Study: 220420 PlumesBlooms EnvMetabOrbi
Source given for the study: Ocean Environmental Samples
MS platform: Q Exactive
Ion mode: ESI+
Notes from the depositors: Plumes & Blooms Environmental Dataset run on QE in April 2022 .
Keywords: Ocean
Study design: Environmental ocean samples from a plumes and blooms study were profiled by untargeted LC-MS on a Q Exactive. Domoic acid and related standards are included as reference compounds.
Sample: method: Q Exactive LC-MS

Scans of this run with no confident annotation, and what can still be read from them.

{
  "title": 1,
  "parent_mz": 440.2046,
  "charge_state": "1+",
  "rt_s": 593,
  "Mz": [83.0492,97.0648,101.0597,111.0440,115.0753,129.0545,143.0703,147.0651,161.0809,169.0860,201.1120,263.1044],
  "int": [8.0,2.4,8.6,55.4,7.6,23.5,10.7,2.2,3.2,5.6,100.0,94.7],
  "annotation": ["C5H7O+","","C5H9O2+","C6H7O2+","C6H11O2+","C6H9O3+","C7H11O3+","","","C9H13O3+","C10H17O4+","C12H20ClO4+ (C7H15NO4 lost)"]
}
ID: Ion formula probably C19H35ClNO8+. Confidence 0.55.

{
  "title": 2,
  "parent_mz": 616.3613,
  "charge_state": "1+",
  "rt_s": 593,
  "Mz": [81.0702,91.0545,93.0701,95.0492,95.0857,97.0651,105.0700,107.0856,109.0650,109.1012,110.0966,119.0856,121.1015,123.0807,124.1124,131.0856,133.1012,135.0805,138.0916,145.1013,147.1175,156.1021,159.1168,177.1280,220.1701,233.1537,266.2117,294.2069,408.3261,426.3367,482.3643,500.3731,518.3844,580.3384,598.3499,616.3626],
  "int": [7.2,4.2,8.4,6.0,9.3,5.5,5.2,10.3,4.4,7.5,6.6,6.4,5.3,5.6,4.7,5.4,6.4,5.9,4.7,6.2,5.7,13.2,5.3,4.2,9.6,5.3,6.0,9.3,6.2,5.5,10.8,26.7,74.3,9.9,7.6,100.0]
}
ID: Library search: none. Formula candidates: C33H55KNO7+, score 0.29. Losses from the precursor: H2O to 598.3499, H3PO4 to 518.3844. Fragments with one fitting formula: 159.1168 C12H15+, 156.1021 C8H14NO2+, 147.1175 C11H15+, 145.1013 C11H13+, 138.0916 C8H12NO+, 135.0805 C9H11O+, 133.1012 C10H13+, 131.0856 C10H11+, 124.1124 C8H14N+, 123.0807 C8H11O+, 121.1015 C9H13+, 119.0856 C9H11+, 110.0966 C7H12N+, 109.1012 C8H13+, 109.0650 C7H9O+, 107.0856 C8H11+, 105.0700 C8H9+, 97.0651 C6H9O+, 95.0857 C7H11+, 95.0492 C6H7O+, 93.0701 C7H9+, 91.0545 C7H7+, 81.0702 C6H9+.

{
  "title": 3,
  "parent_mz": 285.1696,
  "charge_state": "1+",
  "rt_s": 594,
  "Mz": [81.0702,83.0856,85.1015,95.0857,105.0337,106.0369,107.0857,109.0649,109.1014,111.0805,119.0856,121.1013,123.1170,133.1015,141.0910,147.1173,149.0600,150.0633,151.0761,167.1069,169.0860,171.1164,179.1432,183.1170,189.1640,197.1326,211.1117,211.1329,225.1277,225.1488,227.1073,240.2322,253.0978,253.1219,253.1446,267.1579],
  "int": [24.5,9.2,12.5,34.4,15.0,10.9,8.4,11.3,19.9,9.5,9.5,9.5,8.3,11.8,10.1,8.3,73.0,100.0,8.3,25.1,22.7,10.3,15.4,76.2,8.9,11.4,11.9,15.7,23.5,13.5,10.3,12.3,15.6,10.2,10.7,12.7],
  "annotation": ["C6H9+","C6H11+","C6H13+","C7H11+ (C8H14O5 lost)","C7H5O+ (C8H20O4 lost)","","C8H11+ (C7H14O5 lost)","C7H9O+ (C8H16O4 lost)","C8H13+ (C7H12O5 lost)","C7H11O+ (C8H14O4 lost)","C9H11+ (C6H14O5 lost)","C9H13+ (C6H12O5 lost)","C9H15+ (C6H10O5 lost)","C10H13+ (C5H12O5 lost)","C8H13O2+ (C7H12O3 lost)","C11H15+ (C4H10O5 lost)","C9H9O2+ (C6H16O3 lost)","","C9H11O2+ (C6H14O3 lost)","C10H15O2+ (C5H10O3 lost)","C9H13O3+ (C6H12O2 lost)","C13H15+ (C2H10O5 lost)","C12H19O+ (C3H6O4 lost)","C14H15+ (CH10O5 lost)","C14H21+ (CH4O5 lost)","","","C12H19O3+ (C3H6O2 lost)","","C13H21O3+ (C2H4O2 lost)","","","","","C14H21O4+ (CH4O lost)",""]
}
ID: Ion C15H25O5+, likely [M+H]+ of C15H24O5; structure open. Confidence 0.77.

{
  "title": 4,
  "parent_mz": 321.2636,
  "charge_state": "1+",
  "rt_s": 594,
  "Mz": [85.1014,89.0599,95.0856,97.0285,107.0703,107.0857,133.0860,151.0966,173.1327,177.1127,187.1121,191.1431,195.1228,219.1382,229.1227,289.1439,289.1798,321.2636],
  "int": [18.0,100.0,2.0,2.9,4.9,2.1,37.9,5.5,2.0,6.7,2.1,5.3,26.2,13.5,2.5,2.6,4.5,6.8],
  "annotation": ["C6H13+","","","","C4H11O3+","","","C6H15O4+ (C11H22O lost)","","","","","C8H19O5+ (C9H18 lost)","","","","","C17H37O5+ (precursor)"]
}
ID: Tentatively 2-[2-[2-(2-nonoxyethoxy)ethoxy]ethoxy]ethanol, CCCCCCCCCOCCOCCOCCOCCO or a related isomer (C17H36O5, [M+H]+). Likely class: Organooxygen compounds. Confidence 0.50.
Ranked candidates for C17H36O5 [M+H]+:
0.20 2-[2-[2-(2-nonoxyethoxy)ethoxy]ethoxy]ethanol, CCCCCCCCCOCCOCCOCCOCCO
0.80 none of these

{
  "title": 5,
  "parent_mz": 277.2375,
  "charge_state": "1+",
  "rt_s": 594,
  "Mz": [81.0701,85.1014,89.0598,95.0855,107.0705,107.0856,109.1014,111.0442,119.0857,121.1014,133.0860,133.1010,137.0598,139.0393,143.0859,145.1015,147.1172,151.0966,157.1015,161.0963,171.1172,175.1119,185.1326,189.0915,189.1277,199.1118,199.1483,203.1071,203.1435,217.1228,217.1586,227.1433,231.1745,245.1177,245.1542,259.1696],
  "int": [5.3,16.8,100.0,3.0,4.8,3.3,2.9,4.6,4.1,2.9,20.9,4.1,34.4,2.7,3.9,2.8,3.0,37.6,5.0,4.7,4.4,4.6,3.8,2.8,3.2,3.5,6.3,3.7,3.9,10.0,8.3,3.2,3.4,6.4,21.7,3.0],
  "annotation": ["C6H9+ (C9H24O4 lost)","C6H13+ (C9H20O4 lost)","","","C4H11O3+ (C11H22O lost)","","","","C9H11+ (C6H22O4 lost)","","","C10H13+ (C5H20O4 lost)","","","","","","C6H15O4+ (C9H18 lost)","","","","","","","","","","","","","","","","","",""]
}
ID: Tentatively 2-[2-(2-nonoxyethoxy)ethoxy]ethanol, CCCCCCCCCOCCOCCOCCO or a related isomer (C15H32O4, [M+H]+). Confidence 0.51.
Ranked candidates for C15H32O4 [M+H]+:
0.25 2-[2-(2-nonoxyethoxy)ethoxy]ethanol, CCCCCCCCCOCCOCCOCCO
0.75 none of these

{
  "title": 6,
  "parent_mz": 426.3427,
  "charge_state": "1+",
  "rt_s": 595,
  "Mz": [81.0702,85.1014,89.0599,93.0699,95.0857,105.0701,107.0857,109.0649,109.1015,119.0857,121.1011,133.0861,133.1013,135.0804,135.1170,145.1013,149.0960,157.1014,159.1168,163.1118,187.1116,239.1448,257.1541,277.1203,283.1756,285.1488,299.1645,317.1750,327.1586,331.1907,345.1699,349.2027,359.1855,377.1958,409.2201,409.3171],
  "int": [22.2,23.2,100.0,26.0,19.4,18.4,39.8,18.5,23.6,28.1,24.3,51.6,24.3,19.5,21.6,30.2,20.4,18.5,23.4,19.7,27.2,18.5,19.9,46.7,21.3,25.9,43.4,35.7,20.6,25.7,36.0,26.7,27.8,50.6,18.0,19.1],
  "annotation": ["C6H9+","C6H13+","C4H9O2+","C7H9+","C7H11+","C8H9+","C8H11+","C7H9O+","C8H13+","C9H11+","C9H13+","C6H13O3+","C10H13+","C9H11O+","C10H15+","C11H13+","C10H13O+","C12H13+","C12H15+","C11H15O+","C13H15O+","","","","C12H27O7+ (C9H21N lost)","","","","","","","","","","","C21H45O7+ (NH3 lost)"]
}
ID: Tentatively CCCCCCCCCOCCOCCOCCOCCOCCOCCO or a related isomer (C21H44O7, [M+NH4]+). Likely class: Organooxygen compounds. Confidence 0.50.
Ranked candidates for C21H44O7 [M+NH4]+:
0.22 CCCCCCCCCOCCOCCOCCOCCOCCOCCO
0.78 none of these

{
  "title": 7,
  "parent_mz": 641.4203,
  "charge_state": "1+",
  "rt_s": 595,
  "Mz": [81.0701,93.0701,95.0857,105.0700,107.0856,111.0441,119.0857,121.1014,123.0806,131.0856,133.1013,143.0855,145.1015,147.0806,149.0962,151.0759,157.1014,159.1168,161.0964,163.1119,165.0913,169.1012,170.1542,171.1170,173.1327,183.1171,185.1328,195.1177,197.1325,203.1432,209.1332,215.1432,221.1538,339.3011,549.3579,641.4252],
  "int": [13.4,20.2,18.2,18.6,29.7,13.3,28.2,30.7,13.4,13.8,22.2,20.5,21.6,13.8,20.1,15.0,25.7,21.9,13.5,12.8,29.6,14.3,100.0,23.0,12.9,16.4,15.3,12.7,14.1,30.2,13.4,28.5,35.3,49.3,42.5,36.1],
  "annotation": ["C6H9+","C7H9+","C7H11+","C8H9+","C8H11+","C6H7O2+","C9H11+","C9H13+","C8H11O+","C10H11+","C10H13+","C11H11+","C11H13+","C10H11O+","C10H13O+","C9H11O2+","C12H13+","C12H15+","C11H13O+","C11H15O+","C10H13O2+","C13H13+","","C13H15+","C13H17+","C14H15+","C14H17+","C15H15+","C15H17+","C14H19O+","C16H17+","C15H19O+","C14H21O2+","","C35H49O5+ (C7H8 lost)","C42H57O5+ (precursor)"]
}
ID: Ion C42H57O5+, likely [M+H]+ of C42H56O5; structure open. This scan alone may not settle the call. Confidence 0.72.
Ranked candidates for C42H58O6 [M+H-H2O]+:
0.18 Fucoxanthin, CC(=O)OC1CC(C)(C)C(=C=CC(C)=CC=CC(C)=CC=CC=C(C)C=CC=C(C)C(=O)CC23OC2(C)CC(O)CC3(C)C)C(C)(O)C1
0.82 none of these

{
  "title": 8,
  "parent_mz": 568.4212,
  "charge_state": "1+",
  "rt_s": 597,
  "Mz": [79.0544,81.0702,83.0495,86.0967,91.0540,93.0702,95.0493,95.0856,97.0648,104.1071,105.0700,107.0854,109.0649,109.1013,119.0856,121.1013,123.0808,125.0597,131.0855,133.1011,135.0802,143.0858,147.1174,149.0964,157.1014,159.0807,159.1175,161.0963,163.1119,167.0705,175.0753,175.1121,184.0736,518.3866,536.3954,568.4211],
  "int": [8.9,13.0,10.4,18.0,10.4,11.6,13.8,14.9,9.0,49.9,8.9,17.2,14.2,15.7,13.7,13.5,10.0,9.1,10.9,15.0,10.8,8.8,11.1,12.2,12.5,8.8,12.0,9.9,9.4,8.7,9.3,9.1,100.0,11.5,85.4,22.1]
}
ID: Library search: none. Formula: undetermined. Losses from the precursor: CH4O to 536.3954. Fragments with one fitting formula: 167.0705 C9H11O3+, 163.1119 C11H15O+, 159.1175 C12H15+, 157.1014 C12H13+, 149.0964 C10H13O+, 147.1174 C11H15+, 143.0858 C11H11+, 135.0802 C9H11O+, 133.1011 C10H13+, 131.0855 C10H11+, 125.0597 C7H9O2+, 123.0808 C8H11O+, 121.1013 C9H13+, 119.0856 C9H11+, 109.1013 C8H13+, 109.0649 C7H9O+, 107.0854 C8H11+, 105.0700 C8H9+, 104.1071 C5H14NO+, 97.0648 C6H9O+, 95.0856 C7H11+, 95.0493 C6H7O+, 93.0702 C7H9+, 91.0540 C7H7+, 86.0967 C5H12N+, 83.0495 C5H7O+, 81.0702 C6H9+, 79.0544 C6H7+. Possible markers: 104.1071 (choline).

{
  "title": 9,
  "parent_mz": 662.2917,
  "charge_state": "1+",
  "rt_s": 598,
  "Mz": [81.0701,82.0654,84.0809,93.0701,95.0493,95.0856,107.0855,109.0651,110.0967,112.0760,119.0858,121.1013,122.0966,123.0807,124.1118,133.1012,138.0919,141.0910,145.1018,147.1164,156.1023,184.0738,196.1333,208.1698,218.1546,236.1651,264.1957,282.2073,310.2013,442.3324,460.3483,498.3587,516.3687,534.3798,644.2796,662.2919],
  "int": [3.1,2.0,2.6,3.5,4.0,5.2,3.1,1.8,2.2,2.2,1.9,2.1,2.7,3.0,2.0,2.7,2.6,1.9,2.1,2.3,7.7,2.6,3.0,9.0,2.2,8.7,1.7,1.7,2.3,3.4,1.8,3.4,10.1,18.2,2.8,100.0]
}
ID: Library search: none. Formula: undetermined. Fragments with one fitting formula: 156.1023 C8H14NO2+, 145.1018 C11H13+, 141.0910 C8H13O2+, 138.0919 C8H12NO+, 133.1012 C10H13+, 124.1118 C8H14N+, 123.0807 C8H11O+, 122.0966 C8H12N+, 121.1013 C9H13+, 119.0858 C9H11+, 112.0760 C6H10NO+, 110.0967 C7H12N+, 109.0651 C7H9O+, 107.0855 C8H11+, 95.0856 C7H11+, 95.0493 C6H7O+, 93.0701 C7H9+, 84.0809 C5H10N+, 82.0654 C5H8N+, 81.0701 C6H9+.

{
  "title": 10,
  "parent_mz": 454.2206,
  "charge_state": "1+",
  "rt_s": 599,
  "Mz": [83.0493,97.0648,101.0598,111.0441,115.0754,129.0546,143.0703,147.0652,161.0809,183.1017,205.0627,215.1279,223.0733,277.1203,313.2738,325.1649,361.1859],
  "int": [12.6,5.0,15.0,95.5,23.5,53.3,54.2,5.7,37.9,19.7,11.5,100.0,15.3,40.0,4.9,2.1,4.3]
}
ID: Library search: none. Formula candidates: C19H37NO9P+, score 0.27. Fragments with one fitting formula: 161.0809 C7H13O4+, 147.0652 C6H11O4+, 143.0703 C7H11O3+, 129.0546 C6H9O3+, 115.0754 C6H11O2+, 111.0441 C6H7O2+, 101.0598 C5H9O2+, 83.0493 C5H7O+.

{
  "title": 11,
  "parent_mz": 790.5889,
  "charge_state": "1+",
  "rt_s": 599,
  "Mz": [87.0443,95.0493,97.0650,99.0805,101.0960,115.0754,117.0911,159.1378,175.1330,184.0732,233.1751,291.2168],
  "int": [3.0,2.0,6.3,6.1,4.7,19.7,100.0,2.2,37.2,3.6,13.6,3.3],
  "annotation": ["","","C6H9O+","C6H11O+","C6H13O+","C6H11O2+","C6H13O2+","","C9H19O3+","","C12H25O4+",""]
}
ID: Likely CC(O)COC(C)COC(C)COC(C)COC(C)COC(C)COC(C)COC(C)COC(C)COC(C)COC(C)COC(C)COC(C)CO (C39H80O14, [M+NH4]+). Likely class: Organooxygen compounds. Confidence 0.75.
Ranked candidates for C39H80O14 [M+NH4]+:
0.75 CC(O)COC(C)COC(C)COC(C)COC(C)COC(C)COC(C)COC(C)COC(C)COC(C)COC(C)COC(C)COC(C)CO
0.25 none of these

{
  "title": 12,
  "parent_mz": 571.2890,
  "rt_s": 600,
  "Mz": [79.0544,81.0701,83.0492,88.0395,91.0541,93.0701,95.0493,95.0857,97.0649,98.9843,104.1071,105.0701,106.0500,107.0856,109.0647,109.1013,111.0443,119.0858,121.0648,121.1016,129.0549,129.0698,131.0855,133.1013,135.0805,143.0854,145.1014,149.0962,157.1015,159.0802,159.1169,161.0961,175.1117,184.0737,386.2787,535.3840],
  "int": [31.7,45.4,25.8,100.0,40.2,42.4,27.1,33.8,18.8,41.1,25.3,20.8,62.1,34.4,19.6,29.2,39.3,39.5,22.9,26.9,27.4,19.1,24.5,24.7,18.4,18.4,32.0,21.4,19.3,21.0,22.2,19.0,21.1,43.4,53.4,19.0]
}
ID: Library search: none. Formula: undetermined. Fragments with one fitting formula: 159.1169 C12H15+, 159.0802 C11H11O+, 157.1015 C12H13+, 149.0962 C10H13O+, 145.1014 C11H13+, 143.0854 C11H11+, 135.0805 C9H11O+, 133.1013 C10H13+, 131.0855 C10H11+, 129.0698 C10H9+, 129.0549 C6H9O3+, 121.1016 C9H13+, 121.0648 C8H9O+, 119.0858 C9H11+, 111.0443 C6H7O2+, 109.1013 C8H13+, 109.0647 C7H9O+, 107.0856 C8H11+, 106.0500 C3H8NO3+, 105.0701 C8H9+, 104.1071 C5H14NO+, 97.0649 C6H9O+, 95.0857 C7H11+, 95.0493 C6H7O+, 93.0701 C7H9+, 91.0541 C7H7+, 88.0395 C3H6NO2+, 83.0492 C5H7O+, 81.0701 C6H9+, 79.0544 C6H7+. Possible markers: 104.1071 (choline), 91.0541 (benzyl or tropylium).

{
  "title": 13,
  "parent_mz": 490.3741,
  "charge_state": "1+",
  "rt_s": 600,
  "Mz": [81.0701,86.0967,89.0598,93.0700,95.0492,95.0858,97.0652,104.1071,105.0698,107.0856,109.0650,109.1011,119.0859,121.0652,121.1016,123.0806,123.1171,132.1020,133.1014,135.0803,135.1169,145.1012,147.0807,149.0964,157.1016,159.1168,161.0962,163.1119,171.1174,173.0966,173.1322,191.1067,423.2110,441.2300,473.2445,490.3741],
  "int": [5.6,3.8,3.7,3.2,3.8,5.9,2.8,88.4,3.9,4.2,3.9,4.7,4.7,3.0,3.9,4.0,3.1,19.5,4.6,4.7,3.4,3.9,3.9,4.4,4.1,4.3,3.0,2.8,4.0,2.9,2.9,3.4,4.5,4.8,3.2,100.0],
  "annotation": ["C6H9+","C5H12N+","","","C6H7O+","C7H11+","","C5H14NO+","C8H9+","C8H11+","C7H9O+","C8H13+","C9H11+","","C9H13+","C8H11O+","","C6H14NO2+","C10H13+","C9H11O+","","C11H13+","C10H11O+","C10H13O+","C12H13+","C12H15+","","","C13H15+","","","","","","","C26H52NO7+ (precursor)"]
}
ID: Tentatively LDGCC 16:0, CCCCCCCCCCCCCCCC(=O)OCC(O)COC(OCC[N+](C)(C)C)C(=O)[O-] or a related isomer (C26H51NO7, [M+H]+). Confidence 0.68.
Ranked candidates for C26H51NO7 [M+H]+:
0.68 LDGCC 16:0, CCCCCCCCCCCCCCCC(=O)OCC(O)COC(OCC[N+](C)(C)C)C(=O)[O-]
0.32 none of these

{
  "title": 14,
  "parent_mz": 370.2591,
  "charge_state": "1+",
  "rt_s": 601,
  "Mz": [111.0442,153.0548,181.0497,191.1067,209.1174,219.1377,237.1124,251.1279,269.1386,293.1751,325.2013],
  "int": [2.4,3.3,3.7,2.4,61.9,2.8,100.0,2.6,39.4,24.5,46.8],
  "annotation": ["","","","","C12H17O3+ (C8H19NO2 lost)","","","","C14H21O5+ (C6H15N lost)","C17H25O4+ (C3H11NO lost)","C18H29O5+ (C2H7N lost)"]
}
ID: Ion formula probably C20H36NO5+. Confidence 0.58.

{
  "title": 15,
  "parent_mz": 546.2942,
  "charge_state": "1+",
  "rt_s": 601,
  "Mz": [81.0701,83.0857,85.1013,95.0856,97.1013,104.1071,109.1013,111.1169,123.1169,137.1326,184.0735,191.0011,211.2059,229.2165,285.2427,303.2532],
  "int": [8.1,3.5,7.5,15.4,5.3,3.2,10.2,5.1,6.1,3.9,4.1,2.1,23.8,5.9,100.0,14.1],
  "annotation": ["C6H9+","","C6H13+","C7H11+","C7H13+","","C8H13+","C8H15+","C9H15+","","","","C14H27O+","C14H29O2+","C17H33O3+","C17H35O4+"]
}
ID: Tentatively the lipid SQMG 14:0 (C23H44O11S, [M+NH4]+). Confidence 0.67.

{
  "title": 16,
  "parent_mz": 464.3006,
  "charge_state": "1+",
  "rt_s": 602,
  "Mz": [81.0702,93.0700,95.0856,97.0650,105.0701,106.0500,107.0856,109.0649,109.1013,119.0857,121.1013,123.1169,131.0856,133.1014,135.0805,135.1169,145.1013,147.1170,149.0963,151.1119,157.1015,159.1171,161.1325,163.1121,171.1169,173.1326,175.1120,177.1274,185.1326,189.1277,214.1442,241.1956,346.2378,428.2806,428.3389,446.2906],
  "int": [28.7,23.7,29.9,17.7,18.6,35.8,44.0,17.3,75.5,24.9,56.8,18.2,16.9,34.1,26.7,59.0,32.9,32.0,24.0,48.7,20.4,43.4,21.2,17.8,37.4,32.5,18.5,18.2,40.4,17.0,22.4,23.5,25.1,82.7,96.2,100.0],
  "annotation": ["C6H9+","C7H9+","C7H11+","C6H9O+","C8H9+","C3H8NO3+","C8H11+","C7H9O+","C8H13+","C9H11+","C9H13+","C9H15+","C10H11+","C10H13+","C9H11O+","C10H15+","C11H13+","C11H15+","C10H13O+","C10H15O+","C12H13+","C12H15+","C12H17+","C11H15O+","C13H15+","C13H17+","C12H15O+","C12H17O+","C14H17+","C13H17O+","C11H20NO3+","C18H25+","C21H32NO3+ (C5H10O3 lost)","C26H38NO4+ (2 H2O lost)","","C26H40NO5+ (H2O lost)"]
}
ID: Ion C26H42NO6+, likely [M+H]+ of C26H41NO6; structure open. Confidence 0.87.
